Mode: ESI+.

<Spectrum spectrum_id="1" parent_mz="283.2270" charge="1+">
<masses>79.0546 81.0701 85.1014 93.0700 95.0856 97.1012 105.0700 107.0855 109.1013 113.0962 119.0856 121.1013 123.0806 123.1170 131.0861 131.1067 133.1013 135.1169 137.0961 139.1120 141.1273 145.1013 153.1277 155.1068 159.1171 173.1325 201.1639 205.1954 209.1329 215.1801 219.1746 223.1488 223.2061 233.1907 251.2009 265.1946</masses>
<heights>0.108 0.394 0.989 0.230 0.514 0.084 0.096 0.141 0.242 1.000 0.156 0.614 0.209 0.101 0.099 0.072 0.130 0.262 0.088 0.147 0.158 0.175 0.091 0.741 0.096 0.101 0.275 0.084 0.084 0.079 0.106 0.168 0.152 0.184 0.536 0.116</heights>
<assignment>"C6H7+" "C6H9+" "C6H13+" "C7H9+" "C7H11+" "C7H13+" "C8H9+" "C8H11+" "C8H13+" "C7H13O+" "C9H11+" "C9H13+" "C8H11O+" "C9H15+" "C10H11+" "C7H15O2+" "C10H13+" "C10H15+" "C9H13O+" "C9H15O+" "C9H17O+" "C11H13+" "C10H17O+" "C9H15O2+" "" "" "C15H21+" "C15H25+" "" "C16H23+" "C15H23O+" "" "C15H27O+" "C16H25O+" "C16H27O2+" ""</assignment>
</Spectrum>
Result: Tentatively the lipid FA 16:2;O methyl ester (C17H30O3, [M+H]+). Elutes at 636 s.

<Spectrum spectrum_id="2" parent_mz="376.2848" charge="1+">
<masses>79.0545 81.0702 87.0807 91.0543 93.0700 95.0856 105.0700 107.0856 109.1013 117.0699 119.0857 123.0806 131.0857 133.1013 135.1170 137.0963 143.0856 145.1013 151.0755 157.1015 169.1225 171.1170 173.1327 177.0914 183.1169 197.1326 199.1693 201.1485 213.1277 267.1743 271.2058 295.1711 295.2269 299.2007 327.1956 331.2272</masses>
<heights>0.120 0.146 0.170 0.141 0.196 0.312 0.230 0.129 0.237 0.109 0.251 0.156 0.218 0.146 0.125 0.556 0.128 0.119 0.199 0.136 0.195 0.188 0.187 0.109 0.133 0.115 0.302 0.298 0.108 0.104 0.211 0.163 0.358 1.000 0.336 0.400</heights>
<assignment>"C6H7+" "C6H9+" "C5H11O+" "C7H7+" "C7H9+" "C7H11+" "C8H9+" "C8H11+" "C8H13+" "C9H9+" "C9H11+" "C8H11O+" "C10H11+" "C10H13+" "C10H15+" "C9H13O+" "C11H11+" "C11H13+" "C9H11O2+" "C12H13+" "C10H17O2+" "C13H15+" "C13H17+" "C11H13O2+" "C14H15+" "C15H17+" "C12H23O2+" "C11H21O3+" "" "" "C19H27O+" "" "C18H31O3+" "C20H27O2+" "" "C21H31O3+"</assignment>
</Spectrum>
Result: Tentative composition C23H38NO3+. Elutes at 636 s.

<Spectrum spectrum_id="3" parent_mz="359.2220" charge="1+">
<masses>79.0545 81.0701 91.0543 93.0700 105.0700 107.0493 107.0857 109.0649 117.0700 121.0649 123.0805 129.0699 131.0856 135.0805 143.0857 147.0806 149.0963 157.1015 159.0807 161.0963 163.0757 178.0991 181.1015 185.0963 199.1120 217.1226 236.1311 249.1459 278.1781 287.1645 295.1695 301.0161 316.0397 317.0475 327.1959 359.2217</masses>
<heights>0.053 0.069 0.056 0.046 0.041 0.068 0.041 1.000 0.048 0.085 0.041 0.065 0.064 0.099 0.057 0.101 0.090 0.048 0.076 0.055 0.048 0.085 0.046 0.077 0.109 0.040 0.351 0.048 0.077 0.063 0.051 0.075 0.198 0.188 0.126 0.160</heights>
<assignment>"C6H7+" "C6H9+" "C7H7+" "C7H9+" "C8H9+" "C7H7O+" "C8H11+" "C7H9O+" "C9H9+" "C8H9O+" "C8H11O+" "C10H9+" "C10H11+" "C9H11O+" "C11H11+" "C10H11O+" "C10H13O+" "C12H13+" "C11H11O+" "C11H13O+" "C10H11O2+" "" "C14H13+" "C13H13O+" "C14H15O+" "C14H17O2+" "" "" "" "C18H23O3+" "C20H23O2+" "" "" "" "C21H27O3+" "precursor"</assignment>
</Spectrum>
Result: Ion C22H31O4+, likely [M+H]+ of C22H30O4; structure open. Elutes at 645 s.

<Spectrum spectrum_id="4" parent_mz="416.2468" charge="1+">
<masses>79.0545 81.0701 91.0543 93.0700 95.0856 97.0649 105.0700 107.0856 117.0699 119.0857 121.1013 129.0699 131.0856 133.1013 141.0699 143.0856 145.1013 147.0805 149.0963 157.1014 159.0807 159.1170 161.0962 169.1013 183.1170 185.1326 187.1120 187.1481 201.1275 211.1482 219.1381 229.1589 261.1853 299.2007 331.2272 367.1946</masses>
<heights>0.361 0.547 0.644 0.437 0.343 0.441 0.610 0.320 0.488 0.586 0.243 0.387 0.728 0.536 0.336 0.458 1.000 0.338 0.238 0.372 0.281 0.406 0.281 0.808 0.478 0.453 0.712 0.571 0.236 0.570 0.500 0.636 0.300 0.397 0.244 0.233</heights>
<assignment>"C6H7+" "C6H9+" "C7H7+" "C7H9+" "C7H11+" "C6H9O+" "C8H9+" "C8H11+" "C9H9+" "C9H11+" "C9H13+" "C10H9+" "C10H11+" "C10H13+" "C11H9+" "C11H11+" "C11H13+" "C10H11O+" "C10H13O+" "C12H13+" "C11H11O+" "C12H15+" "C11H13O+" "C13H13+" "C14H15+" "C14H17+" "C13H15O+" "C14H19+" "C14H17O+" "C16H19+" "C14H19O2+" "" "C17H25O2+" "C20H27O2+" "C21H31O3+" "C20H31O4S+"</assignment>
</Spectrum>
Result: Ion C21H38NO5S+, likely [M+NH4]+ of C21H34O5S; structure open. Elutes at 635 s.

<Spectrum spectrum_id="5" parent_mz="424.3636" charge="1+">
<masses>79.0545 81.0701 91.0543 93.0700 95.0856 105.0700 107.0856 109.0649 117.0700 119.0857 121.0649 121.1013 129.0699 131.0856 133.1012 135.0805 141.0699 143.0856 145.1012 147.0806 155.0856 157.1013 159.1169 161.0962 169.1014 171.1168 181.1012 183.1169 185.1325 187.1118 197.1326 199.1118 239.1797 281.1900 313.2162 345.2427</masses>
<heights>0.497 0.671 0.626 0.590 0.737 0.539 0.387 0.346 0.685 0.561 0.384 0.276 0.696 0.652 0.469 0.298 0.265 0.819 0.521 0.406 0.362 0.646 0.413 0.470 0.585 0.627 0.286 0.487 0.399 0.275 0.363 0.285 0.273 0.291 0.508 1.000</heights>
<assignment>"C6H7+" "C6H9+" "C7H7+" "C7H9+" "C7H11+" "C8H9+" "C8H11+" "C7H9O+" "C9H9+" "C9H11+" "C8H9O+" "C9H13+" "C10H9+" "C10H11+" "C10H13+" "C9H11O+" "" "C11H11+" "C11H13+" "C10H11O+" "" "C12H13+" "C12H15+" "C11H13O+" "" "C13H15+" "" "" "C14H17+" "" "" "" "" "" "" ""</assignment>
</Spectrum>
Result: Tentative composition C22H50NO6+. Class: Organooxygen compounds. This scan alone may not settle the call. Elutes at 639 s.

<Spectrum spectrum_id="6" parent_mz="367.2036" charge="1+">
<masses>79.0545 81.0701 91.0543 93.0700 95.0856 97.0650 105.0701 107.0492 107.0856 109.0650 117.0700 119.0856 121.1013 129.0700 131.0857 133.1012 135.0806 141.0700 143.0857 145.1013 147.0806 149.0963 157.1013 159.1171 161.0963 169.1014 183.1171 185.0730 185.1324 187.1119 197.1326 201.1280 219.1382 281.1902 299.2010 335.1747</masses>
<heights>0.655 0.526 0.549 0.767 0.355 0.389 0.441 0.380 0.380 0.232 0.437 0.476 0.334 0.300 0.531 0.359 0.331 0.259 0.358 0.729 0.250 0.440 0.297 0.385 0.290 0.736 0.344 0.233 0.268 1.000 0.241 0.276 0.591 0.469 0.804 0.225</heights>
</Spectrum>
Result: Small ions: 169.1014 C13H13+, 159.1171 C12H15+, 157.1013 C12H13+, 149.0963 C10H13O+, 145.1013 C11H13+, 143.0857 C11H11+, 141.0700 C11H9+, 135.0806 C9H11O+, 133.1012 C10H13+, 131.0857 C10H11+, 129.0700 C10H9+, 121.1013 C9H13+, 119.0856 C9H11+, 117.0700 C9H9+, 109.0650 C7H9O+, 107.0856 C8H11+, 107.0492 C7H7O+, 105.0701 C8H9+, 97.0650 C6H9O+, 95.0856 C7H11+, 93.0700 C7H9+, 91.0543 C7H7+, 81.0701 C6H9+, 79.0545 C6H7+. Tentative formulas, best first: C20H32O4P+ (score 0.35, explains 100%). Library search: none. Elutes at 646 s.

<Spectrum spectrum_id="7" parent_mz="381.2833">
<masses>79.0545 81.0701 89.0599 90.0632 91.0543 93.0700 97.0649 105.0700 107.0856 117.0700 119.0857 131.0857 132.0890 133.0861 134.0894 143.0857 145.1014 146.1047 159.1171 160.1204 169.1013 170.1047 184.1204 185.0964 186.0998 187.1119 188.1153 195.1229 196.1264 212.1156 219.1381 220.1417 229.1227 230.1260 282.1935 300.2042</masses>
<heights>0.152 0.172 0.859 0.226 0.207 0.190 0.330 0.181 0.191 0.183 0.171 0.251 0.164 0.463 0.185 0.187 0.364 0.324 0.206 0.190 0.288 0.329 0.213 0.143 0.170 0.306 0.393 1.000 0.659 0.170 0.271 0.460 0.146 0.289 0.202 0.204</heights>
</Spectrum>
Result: Ion C22H38NO4+, likely [M+NH4]+ of C22H34O4; structure open. What was isolated is the M+1 isotope of that ion. Elutes at 632 s.

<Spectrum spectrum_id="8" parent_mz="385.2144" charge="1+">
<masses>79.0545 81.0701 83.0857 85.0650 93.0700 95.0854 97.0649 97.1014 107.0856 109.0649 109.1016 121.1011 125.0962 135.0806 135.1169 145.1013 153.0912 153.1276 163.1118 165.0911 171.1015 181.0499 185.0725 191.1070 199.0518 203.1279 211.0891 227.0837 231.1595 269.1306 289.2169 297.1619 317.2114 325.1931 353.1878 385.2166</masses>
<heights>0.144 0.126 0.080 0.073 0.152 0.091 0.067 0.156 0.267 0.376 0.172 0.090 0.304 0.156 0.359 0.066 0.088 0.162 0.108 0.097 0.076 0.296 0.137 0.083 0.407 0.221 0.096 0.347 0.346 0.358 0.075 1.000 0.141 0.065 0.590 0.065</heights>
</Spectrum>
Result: Precursor loses CH4O to 353.1878. Small ions: 171.1015 C9H15O3+, 165.0911 C10H13O2+, 163.1118 C11H15O+, 153.1276 C10H17O+, 153.0912 C9H13O2+, 145.1013 C11H13+, 135.1169 C10H15+, 135.0806 C9H11O+, 125.0962 C8H13O+, 121.1011 C9H13+, 109.1016 C8H13+, 109.0649 C7H9O+, 107.0856 C8H11+, 97.1014 C7H13+, 97.0649 C6H9O+, 95.0854 C7H11+, 93.0700 C7H9+, 85.0650 C5H9O+, 83.0857 C6H11+, 81.0701 C6H9+, 79.0545 C6H7+. Tentative formulas, best first: C20H34O5P+ (score 0.23, explains 100%). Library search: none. Elutes at 656 s.

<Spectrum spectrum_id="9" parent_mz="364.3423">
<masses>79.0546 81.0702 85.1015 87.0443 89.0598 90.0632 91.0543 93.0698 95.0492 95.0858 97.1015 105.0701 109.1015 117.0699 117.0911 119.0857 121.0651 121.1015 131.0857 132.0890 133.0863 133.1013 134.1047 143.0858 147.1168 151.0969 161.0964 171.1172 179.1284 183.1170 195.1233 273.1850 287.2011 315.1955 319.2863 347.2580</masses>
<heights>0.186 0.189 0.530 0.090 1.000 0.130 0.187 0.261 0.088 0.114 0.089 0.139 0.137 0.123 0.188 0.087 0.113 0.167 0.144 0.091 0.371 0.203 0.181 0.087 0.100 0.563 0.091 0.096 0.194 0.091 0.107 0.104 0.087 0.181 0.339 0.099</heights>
<assignment>"C6H7+" "C6H9+" "C6H13+" "C4H7O2+" "" "" "C7H7+" "C7H9+" "C6H7O+" "C7H11+" "C7H13+" "C8H9+" "C8H13+" "" "C6H13O2+" "C9H11+" "" "C9H13+" "" "" "" "C10H13+" "" "" "C11H15+" "C6H15O4+" "" "" "C8H19O4+" "" "" "" "" "" "" ""</assignment>
</Spectrum>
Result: Ion C20H46NO4+, likely [M+NH4]+ of C20H42O4; structure open. This scan alone may not settle the call. Elutes at 647 s.

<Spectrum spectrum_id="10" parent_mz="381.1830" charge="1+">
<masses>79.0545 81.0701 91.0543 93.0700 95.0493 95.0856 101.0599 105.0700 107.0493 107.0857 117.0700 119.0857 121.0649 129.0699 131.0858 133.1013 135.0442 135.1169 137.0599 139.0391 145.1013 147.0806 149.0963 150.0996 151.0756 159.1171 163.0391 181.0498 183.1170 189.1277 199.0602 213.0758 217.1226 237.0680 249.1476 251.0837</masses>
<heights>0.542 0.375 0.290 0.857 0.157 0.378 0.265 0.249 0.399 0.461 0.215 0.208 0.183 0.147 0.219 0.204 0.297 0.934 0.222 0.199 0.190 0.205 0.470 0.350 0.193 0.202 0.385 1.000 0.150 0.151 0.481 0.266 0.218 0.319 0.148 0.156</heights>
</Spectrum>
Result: Small ions: 159.1171 C12H15+, 151.0756 C9H11O2+, 149.0963 C10H13O+, 145.1013 C11H13+, 139.0391 C7H7O3+, 137.0599 C8H9O2+, 135.1169 C10H15+, 133.1013 C10H13+, 131.0858 C10H11+, 129.0699 C10H9+, 121.0649 C8H9O+, 119.0857 C9H11+, 117.0700 C9H9+, 107.0857 C8H11+, 107.0493 C7H7O+, 105.0700 C8H9+, 101.0599 C5H9O2+, 95.0856 C7H11+, 95.0493 C6H7O+, 93.0700 C7H9+, 91.0543 C7H7+, 81.0701 C6H9+, 79.0545 C6H7+. Tentative formulas, best first: C20H30O5P+ (score 0.19, explains 95%). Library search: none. Elutes at 639 s.

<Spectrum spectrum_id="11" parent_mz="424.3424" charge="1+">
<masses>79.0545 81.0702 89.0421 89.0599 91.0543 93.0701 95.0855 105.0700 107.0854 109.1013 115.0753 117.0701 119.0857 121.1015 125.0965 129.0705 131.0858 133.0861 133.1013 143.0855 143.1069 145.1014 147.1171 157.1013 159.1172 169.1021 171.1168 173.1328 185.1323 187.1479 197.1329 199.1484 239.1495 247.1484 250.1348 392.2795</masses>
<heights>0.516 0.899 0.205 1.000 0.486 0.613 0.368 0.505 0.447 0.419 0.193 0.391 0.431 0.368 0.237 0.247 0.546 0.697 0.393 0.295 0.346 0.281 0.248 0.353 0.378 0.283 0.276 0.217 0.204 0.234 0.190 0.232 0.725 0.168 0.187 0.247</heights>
<assignment>"C6H7+" "C6H9+" "" "" "C7H7+" "C7H9+" "C7H11+" "C8H9+" "C8H11+" "C8H13+" "C6H11O2+" "C9H9+" "C9H11+" "C9H13+" "C8H13O+" "C10H9+" "C10H11+" "" "C10H13+" "C11H11+" "C8H15O2+" "C11H13+" "C11H15+" "C12H13+" "C12H15+" "C13H13+" "C13H15+" "C13H17+" "C14H17+" "C14H19+" "C15H17+" "C15H19+" "" "" "" ""</assignment>
</Spectrum>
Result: Tentative composition C25H46NO4+. Elutes at 653 s.

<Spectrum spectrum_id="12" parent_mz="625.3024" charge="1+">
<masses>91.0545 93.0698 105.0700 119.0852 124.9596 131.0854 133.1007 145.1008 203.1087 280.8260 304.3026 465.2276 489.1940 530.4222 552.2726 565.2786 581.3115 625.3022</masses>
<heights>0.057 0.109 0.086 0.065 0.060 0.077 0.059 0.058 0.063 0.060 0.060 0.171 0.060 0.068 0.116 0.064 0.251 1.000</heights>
<assignment>"C7H7+" "C7H9+" "C8H9+" "C9H11+" "" "C10H11+" "C10H13+" "C11H13+" "" "" "" "C28H33O6+" "C32H27NO4+•" "" "C33H36N4O4+•" "" "C35H41N4O4+" "precursor"</assignment>
</Spectrum>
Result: Ion C36H41N4O6+, likely [M+H]+ of C36H40N4O6; structure open. Class: Tetrapyrroles and derivatives. This scan alone may not settle the call. Elutes at 651 s.
Structure candidates for C36H40N4O6 [M+H]+, most likely first: C=Cc1c(C)c2cc3nc(c(CC(=O)OC)c4nc(cc5[nH]c(cc1[nH]2)c(C)c5CC)C(C)=C4C(=O)O)C(CCC(=O)OC)C3C, p=0.20; something else, p=0.80

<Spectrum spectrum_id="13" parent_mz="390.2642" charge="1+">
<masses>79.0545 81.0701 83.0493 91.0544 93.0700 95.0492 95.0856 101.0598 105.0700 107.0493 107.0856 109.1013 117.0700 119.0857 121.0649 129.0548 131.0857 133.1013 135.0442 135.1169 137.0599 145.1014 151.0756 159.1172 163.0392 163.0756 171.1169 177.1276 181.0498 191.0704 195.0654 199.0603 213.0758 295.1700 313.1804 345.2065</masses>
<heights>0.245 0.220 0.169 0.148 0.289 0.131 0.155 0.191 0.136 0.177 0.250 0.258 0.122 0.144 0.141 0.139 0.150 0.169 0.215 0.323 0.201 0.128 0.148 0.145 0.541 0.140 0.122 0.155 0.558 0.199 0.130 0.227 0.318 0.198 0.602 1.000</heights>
<assignment>"C6H7+" "C6H9+" "C5H7O+" "C7H7+" "C7H9+" "C6H7O+" "C7H11+" "C5H9O2+" "C8H9+" "C7H7O+" "C8H11+" "C8H13+" "C9H9+" "C9H11+" "C8H9O+" "C6H9O3+" "C10H11+" "C10H13+" "C8H7O2+" "C10H15+" "C8H9O2+" "C11H13+" "C9H11O2+" "C12H15+" "C9H7O3+" "C10H11O2+" "C13H15+" "C12H17O+" "C9H9O4+" "C11H11O3+" "C10H11O4+" "" "" "C20H23O2+" "C20H25O3+" "C21H29O4+"</assignment>
</Spectrum>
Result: Tentative composition C23H36NO4+. Elutes at 633 s.

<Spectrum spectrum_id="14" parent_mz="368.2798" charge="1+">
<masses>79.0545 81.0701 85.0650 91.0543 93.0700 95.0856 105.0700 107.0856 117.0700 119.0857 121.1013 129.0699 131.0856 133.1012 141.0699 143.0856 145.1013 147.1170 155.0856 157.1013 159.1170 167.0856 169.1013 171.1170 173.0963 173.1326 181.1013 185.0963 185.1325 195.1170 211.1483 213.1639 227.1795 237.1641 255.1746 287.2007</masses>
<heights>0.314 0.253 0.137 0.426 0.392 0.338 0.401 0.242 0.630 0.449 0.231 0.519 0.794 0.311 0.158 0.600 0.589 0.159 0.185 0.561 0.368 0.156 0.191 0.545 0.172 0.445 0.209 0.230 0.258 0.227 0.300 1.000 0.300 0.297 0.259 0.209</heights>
<assignment>"C6H7+" "C6H9+" "C5H9O+" "C7H7+" "C7H9+" "C7H11+" "C8H9+" "C8H11+" "C9H9+" "C9H11+" "C9H13+" "C10H9+" "C10H11+" "C10H13+" "C11H9+" "C11H11+" "C11H13+" "C11H15+" "C12H11+" "C12H13+" "C12H15+" "C13H11+" "C13H13+" "C13H15+" "C12H13O+" "C13H17+" "C14H13+" "C13H13O+" "C14H17+" "C15H15+" "" "" "" "C18H21+" "C18H23O+" "C19H27O2+"</assignment>
</Spectrum>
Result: Ion C21H38NO4+, likely [M+NH4]+ of C21H34O4; structure open. Elutes at 635 s.

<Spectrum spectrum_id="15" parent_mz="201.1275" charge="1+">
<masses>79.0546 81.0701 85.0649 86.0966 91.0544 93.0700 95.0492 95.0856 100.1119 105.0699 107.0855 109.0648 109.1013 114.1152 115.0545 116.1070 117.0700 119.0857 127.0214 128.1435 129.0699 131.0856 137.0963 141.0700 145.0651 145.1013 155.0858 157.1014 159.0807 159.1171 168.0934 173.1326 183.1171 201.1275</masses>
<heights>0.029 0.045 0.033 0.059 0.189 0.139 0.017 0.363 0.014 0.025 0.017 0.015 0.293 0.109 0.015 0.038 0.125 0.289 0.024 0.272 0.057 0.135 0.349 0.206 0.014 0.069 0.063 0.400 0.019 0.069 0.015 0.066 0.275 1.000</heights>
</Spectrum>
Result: Precursor loses H2O to 183.1171, CO to 173.1326, C2H2O to 159.1171, C2H6O to 155.0858. Small ions: 173.1326 C13H17+, 159.1171 C12H15+, 157.1014 C12H13+, 155.0858 C12H11+, 145.1013 C11H13+, 141.0700 C11H9+, 131.0856 C10H11+, 129.0699 C10H9+, 128.1435 C8H18N+, 119.0857 C9H11+, 117.0700 C9H9+, 109.1013 C8H13+, 105.0699 C8H9+, 95.0856 C7H11+, 93.0700 C7H9+, 91.0544 C7H7+, 81.0701 C6H9+, 79.0546 C6H7+. No confident formula. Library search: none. Elutes at 634 s.

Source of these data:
Source given for the study: Ocean Environmental Samples
MS platform: Q Exactive
Study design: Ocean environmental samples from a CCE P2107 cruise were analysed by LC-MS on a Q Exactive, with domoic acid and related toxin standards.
Method: Q Exactive
Setting: ocean, CCE P2107 cruise
Study: 220420 CCEP2107JA EnvMetabOrbi
Keywords: Ocean
MassIVE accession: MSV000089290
